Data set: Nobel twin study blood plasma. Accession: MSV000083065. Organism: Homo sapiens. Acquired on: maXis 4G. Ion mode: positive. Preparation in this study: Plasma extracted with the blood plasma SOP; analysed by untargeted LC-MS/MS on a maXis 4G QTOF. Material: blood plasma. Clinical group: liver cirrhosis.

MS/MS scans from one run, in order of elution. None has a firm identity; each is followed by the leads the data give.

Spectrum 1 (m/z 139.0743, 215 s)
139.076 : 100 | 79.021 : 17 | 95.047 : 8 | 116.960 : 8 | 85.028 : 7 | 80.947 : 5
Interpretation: Tentative composition C8H11O2+. This scan alone may not settle the call.

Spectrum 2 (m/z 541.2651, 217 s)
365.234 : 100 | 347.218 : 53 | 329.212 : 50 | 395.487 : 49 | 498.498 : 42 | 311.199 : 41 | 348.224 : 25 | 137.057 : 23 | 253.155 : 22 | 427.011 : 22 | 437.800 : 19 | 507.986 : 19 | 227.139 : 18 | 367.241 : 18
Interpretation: Tentative composition C27H41O11+. This scan alone may not settle the call. Much of the strong signal is not assigned to this ion.

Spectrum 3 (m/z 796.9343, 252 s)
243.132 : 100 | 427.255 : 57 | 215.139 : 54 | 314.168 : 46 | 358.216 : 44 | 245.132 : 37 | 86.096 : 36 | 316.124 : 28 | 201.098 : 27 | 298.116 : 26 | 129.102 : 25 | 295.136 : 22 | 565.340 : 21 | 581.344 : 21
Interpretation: Low-mass fragments fit 129.102 C6H13N2O+, 86.096 C5H12N+. Possible markers: 86.096 (leucine or isoleucine immonium).
